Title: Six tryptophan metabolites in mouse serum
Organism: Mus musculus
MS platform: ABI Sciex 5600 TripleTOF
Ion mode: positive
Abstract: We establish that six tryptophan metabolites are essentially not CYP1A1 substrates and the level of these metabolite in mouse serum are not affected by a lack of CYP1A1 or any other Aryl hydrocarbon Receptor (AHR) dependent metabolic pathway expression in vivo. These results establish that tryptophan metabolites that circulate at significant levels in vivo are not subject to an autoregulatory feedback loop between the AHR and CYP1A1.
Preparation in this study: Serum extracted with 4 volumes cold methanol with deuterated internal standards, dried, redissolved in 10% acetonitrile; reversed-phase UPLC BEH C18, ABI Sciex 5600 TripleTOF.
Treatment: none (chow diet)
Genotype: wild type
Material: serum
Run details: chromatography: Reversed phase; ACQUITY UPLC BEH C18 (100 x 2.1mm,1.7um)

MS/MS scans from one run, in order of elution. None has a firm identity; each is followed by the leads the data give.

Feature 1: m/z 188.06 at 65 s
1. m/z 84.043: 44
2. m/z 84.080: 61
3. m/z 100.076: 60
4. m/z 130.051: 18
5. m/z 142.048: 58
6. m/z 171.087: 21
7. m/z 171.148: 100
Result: Reads as inorganic or metal-containing ion. This scan alone may not settle the call. (p = 0.78)

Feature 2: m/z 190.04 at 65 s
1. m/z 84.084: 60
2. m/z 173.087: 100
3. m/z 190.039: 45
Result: Reads as inorganic or metal-containing ion. This scan alone may not settle the call. (p = 0.78)

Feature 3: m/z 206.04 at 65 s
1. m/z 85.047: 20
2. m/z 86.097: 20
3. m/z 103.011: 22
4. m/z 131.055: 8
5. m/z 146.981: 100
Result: Reads as inorganic or metal-containing ion. This scan alone may not settle the call. (p = 0.78)

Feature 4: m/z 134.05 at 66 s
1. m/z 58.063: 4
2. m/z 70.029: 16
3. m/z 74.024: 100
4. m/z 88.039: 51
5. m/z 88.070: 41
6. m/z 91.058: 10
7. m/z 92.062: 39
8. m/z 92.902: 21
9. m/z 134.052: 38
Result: Reads as inorganic or metal-containing ion. This scan alone may not settle the call. (p = 0.78)

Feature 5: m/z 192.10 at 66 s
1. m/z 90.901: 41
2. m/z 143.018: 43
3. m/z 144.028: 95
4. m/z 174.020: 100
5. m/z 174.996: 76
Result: Reads as inorganic or metal-containing ion. This scan alone may not settle the call. (p = 0.78)

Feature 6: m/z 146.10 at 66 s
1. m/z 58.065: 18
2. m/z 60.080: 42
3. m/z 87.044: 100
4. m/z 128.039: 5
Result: Reads as inorganic or metal-containing ion. This scan alone may not settle the call. (p = 0.78)

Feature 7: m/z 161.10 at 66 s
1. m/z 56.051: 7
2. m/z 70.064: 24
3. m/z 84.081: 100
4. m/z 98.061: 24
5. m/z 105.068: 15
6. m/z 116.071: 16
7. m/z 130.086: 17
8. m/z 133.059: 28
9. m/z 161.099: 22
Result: Reads as inorganic or metal-containing ion. This scan alone may not settle the call. (p = 0.78)

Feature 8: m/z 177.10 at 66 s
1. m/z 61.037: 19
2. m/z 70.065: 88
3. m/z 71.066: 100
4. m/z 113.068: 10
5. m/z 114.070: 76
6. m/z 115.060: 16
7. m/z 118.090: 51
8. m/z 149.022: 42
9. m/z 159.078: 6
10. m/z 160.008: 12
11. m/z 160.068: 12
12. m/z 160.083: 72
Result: Reads as inorganic or metal-containing ion. This scan alone may not settle the call. (p = 0.78)

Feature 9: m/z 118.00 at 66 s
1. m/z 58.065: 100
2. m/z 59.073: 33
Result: Reads as inorganic or metal-containing ion. This scan alone may not settle the call. (p = 0.78)

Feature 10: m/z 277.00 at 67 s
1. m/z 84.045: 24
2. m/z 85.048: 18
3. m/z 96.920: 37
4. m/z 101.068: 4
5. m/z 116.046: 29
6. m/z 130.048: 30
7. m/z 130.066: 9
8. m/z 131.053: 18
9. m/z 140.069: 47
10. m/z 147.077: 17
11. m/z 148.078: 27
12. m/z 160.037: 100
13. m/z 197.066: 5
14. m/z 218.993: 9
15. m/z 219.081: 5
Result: Reads as inorganic or metal-containing ion. This scan alone may not settle the call. (p = 0.78)

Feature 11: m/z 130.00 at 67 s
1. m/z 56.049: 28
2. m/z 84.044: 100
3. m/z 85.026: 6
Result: Reads as inorganic or metal-containing ion. This scan alone may not settle the call. (p = 0.78)

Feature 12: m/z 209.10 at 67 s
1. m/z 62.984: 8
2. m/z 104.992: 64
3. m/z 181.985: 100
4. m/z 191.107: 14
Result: Reads as inorganic or metal-containing ion. This scan alone may not settle the call. (p = 0.78)

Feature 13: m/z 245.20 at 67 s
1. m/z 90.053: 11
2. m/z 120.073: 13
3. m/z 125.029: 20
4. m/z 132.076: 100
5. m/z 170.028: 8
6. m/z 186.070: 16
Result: Reads as inorganic or metal-containing ion. This scan alone may not settle the call. (p = 0.78)

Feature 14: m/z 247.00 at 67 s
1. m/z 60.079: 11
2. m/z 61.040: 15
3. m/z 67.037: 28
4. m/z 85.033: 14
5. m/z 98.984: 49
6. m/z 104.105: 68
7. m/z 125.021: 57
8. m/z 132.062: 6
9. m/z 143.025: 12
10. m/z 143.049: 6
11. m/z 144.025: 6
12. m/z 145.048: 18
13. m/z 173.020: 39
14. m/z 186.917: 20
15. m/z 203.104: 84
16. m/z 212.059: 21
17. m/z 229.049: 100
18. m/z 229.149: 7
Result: Reads as inorganic or metal-containing ion. This scan alone may not settle the call. (p = 0.78)

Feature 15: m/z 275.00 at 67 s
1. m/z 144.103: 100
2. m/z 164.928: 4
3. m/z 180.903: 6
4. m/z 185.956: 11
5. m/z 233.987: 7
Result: Reads as inorganic or metal-containing ion. This scan alone may not settle the call. (p = 0.78)

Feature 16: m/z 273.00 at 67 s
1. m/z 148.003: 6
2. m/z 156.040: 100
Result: Reads as inorganic or metal-containing ion. This scan alone may not settle the call. (p = 0.78)
